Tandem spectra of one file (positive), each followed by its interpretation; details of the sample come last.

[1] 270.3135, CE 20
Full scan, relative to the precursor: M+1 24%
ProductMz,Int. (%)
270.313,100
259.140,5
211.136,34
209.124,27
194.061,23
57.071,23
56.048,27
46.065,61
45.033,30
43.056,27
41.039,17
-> Composition C18H40N+; not identified further. RT = 12.6 min

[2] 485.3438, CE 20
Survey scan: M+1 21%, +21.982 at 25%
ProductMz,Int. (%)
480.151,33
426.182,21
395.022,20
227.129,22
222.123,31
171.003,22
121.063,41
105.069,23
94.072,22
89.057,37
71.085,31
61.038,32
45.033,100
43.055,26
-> Low-mass fragments fit 105.069 C8H9+, 71.085 C5H11+, 45.033 C2H5O+. No confident formula. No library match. RT = 12.6 min

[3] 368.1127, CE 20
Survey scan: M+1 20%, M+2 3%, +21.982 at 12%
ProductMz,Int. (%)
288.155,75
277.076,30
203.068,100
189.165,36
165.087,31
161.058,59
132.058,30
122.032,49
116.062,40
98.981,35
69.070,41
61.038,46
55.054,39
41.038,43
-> Low-mass fragments fit 55.054 C4H7+, 41.038 C3H5+. No confident formula. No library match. RT = 12.6 min

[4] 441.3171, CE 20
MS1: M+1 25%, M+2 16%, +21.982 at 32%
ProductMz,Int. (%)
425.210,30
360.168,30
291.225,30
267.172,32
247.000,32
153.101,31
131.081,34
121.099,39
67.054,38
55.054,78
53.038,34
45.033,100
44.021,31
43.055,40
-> Low-mass fragments fit 153.101 C8H13N2O+, 131.081 C5H11N2O2+, 55.054 C4H7+, 53.038 C4H5+, 45.033 C2H5O+. No confident formula. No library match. RT = 12.6 min

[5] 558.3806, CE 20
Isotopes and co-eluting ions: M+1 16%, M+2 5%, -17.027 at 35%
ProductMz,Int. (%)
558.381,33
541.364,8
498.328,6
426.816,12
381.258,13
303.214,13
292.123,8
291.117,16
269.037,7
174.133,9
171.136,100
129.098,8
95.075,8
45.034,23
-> Low-mass fragments fit 174.133 C6H16N5O+. Ranked ion formulas (unconfirmed): C27H52N5O7+ 0.18. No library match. RT = 12.5 min

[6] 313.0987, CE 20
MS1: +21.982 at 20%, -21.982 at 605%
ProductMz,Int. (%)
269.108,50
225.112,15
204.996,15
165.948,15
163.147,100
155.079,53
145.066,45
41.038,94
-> Low-mass fragments fit 41.038 C3H5+. No confident formula. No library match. RT = 12.6 min

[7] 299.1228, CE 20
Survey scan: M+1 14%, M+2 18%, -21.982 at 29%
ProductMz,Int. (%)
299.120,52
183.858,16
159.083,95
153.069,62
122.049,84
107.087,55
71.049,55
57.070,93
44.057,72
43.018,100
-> Low-mass fragments fit 57.070 C4H9+, 43.018 C2H3O+. No confident formula. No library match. RT = 12.6 min

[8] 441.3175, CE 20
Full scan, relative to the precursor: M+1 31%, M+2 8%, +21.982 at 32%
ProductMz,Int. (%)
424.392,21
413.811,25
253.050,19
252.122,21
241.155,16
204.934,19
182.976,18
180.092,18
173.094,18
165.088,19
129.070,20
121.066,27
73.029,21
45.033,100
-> Low-mass fragments fit 45.033 C2H5O+. No confident formula. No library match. RT = 12.5 min

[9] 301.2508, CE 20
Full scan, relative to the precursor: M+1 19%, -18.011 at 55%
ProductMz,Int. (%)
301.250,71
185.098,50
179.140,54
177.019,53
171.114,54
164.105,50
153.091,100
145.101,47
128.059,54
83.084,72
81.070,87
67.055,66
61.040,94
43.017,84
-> Ion formula probably C21H33O+. A better scan would help confirm this. Much of the strong signal is not assigned to this ion. RT = 12.5 min

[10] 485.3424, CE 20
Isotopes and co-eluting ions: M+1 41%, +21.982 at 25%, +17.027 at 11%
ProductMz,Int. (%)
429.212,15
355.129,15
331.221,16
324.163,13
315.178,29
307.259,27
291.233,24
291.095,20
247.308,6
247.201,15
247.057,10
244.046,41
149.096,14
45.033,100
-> Ion formula probably C27H49O7+. Much of the strong signal is not assigned to this ion. RT = 12.5 min

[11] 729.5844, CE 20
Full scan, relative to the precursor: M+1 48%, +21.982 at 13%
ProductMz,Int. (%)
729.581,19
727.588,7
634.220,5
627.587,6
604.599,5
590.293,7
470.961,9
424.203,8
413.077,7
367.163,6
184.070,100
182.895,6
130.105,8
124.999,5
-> Ion formula probably C41H82N2O6P+. RT = 12.6 min

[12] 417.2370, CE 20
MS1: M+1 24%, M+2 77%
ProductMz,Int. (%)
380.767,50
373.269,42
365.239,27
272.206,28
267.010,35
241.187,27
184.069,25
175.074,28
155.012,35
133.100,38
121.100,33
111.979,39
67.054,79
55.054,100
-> Low-mass fragments fit 133.100 C10H13+, 121.100 C9H13+, 67.054 C5H7+, 55.054 C4H7+. No confident formula. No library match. RT = 12.6 min

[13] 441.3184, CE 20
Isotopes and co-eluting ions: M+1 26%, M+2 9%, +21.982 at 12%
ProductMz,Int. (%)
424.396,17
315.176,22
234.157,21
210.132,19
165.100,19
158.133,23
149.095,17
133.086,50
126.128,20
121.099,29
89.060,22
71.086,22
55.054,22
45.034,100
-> Low-mass fragments fit 149.095 C10H13O+, 55.054 C4H7+, 45.034 C2H5O+. No confident formula. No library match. RT = 12.6 min

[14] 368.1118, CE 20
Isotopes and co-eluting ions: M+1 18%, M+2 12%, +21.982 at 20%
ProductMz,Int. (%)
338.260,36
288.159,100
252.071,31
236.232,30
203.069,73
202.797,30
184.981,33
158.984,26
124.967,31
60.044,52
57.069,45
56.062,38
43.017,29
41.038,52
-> Low-mass fragments fit 60.044 C2H6NO+, 41.038 C3H5+. No confident formula. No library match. RT = 12.5 min

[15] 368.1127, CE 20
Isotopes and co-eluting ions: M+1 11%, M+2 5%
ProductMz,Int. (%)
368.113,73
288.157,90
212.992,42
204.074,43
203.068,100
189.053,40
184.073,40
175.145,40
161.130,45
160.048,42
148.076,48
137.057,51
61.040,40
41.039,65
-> Mass differences fit SO3 to 288.157. No confident formula. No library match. RT = 12.6 min

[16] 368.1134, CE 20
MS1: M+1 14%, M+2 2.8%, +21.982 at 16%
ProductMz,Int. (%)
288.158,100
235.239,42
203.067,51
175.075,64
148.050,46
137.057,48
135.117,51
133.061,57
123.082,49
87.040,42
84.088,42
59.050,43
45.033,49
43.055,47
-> Mass differences fit SO3 to 288.158. Low-mass fragments fit 45.033 C2H5O+. No confident formula. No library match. RT = 12.6 min

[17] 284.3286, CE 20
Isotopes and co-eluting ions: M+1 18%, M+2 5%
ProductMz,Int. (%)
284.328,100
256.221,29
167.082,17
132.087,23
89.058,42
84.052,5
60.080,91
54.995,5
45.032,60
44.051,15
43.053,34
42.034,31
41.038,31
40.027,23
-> Ion formula probably C19H42N+. RT = 12.6 min

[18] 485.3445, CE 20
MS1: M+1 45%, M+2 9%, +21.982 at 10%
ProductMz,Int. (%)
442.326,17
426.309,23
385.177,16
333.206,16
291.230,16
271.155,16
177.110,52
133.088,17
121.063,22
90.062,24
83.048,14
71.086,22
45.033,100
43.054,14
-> Low-mass fragments fit 83.048 C5H7O+, 45.033 C2H5O+, 43.054 C3H7+. Ranked ion formulas (unconfirmed): C28H45N4O3+ 0.17. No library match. RT = 12.6 min

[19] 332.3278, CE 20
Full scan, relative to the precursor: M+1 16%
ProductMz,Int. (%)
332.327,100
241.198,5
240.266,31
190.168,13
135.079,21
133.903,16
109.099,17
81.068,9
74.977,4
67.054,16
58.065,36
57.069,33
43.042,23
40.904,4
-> Tentatively Benzyl-dimethyl-tetradecylammonium, CCCCCCCCCCCCCC[N+](C)(C)Cc1ccccc1 or a related isomer (C23H42N, [M]+). RT = 12.6 min

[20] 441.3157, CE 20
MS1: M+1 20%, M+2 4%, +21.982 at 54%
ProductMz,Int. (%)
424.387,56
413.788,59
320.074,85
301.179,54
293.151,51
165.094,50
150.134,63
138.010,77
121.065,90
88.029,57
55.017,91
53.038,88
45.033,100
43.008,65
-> Low-mass fragments fit 55.017 C3H3O+, 53.038 C4H5+, 45.033 C2H5O+. No confident formula. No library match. RT = 12.6 min

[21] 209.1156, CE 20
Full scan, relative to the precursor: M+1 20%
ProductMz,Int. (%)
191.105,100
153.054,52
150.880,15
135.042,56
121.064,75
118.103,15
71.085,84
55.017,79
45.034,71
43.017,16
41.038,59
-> Mass differences fit H2O to 191.105, C4H8 to 153.054. Low-mass fragments fit 153.054 C8H9O3+, 121.064 C8H9O+, 71.085 C5H11+, 45.034 C2H5O+, 43.017 C2H3O+, 41.038 C3H5+. No confident formula. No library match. RT = 12.6 min

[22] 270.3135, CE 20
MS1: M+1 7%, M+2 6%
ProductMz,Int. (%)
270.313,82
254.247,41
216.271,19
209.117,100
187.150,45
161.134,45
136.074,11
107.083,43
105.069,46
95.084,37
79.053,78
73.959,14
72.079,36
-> Composition C18H40N+; not identified further. A better scan would help confirm this. Much of the strong signal is not assigned to this ion. RT = 12.6 min

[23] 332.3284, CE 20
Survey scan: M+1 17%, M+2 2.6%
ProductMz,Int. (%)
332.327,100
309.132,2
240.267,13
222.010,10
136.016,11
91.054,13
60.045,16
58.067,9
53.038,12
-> Composition C23H42N+; not identified further. RT = 12.6 min

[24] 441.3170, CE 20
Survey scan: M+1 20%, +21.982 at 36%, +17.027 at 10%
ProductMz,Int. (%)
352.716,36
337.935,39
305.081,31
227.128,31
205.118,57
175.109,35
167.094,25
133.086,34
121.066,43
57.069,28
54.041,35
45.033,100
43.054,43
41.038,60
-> Low-mass fragments fit 57.069 C4H9+, 45.033 C2H5O+, 43.054 C3H7+, 41.038 C3H5+. No confident formula. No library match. RT = 12.5 min

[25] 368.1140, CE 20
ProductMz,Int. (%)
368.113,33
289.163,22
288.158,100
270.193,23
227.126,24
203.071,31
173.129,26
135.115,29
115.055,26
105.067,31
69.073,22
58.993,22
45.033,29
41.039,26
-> Mass differences fit SO3 to 288.158. Low-mass fragments fit 45.033 C2H5O+. No confident formula. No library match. RT = 12.6 min

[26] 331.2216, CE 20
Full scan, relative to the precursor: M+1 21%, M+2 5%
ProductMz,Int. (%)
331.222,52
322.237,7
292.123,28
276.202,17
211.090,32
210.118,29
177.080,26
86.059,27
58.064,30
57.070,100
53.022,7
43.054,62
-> Low-mass fragments fit 86.059 C4H8NO+, 43.054 C3H7+. No confident formula. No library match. RT = 12.6 min

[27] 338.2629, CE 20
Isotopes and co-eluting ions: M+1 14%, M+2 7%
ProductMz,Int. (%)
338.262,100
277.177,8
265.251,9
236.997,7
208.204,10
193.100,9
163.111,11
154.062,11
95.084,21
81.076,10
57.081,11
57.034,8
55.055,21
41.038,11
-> Low-mass fragments fit 41.038 C3H5+. No confident formula. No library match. RT = 12.6 min

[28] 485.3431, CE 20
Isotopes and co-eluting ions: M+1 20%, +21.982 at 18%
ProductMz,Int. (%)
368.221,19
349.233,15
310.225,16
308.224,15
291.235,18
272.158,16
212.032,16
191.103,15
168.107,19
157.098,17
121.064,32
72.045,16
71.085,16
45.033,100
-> Low-mass fragments fit 121.064 C8H9O+, 71.085 C5H11+, 45.033 C2H5O+. No confident formula. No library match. RT = 12.6 min

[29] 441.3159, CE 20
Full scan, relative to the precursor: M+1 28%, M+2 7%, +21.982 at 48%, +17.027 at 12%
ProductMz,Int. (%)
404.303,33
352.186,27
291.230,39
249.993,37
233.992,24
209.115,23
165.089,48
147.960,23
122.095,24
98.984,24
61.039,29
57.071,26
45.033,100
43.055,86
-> Low-mass fragments fit 45.033 C2H5O+. No confident formula. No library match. RT = 12.6 min

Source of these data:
Organism: Homo sapiens
Instrument: Bruker TIMS tof MS
Extract: FASP residue (concentrate)
Material: urine
Run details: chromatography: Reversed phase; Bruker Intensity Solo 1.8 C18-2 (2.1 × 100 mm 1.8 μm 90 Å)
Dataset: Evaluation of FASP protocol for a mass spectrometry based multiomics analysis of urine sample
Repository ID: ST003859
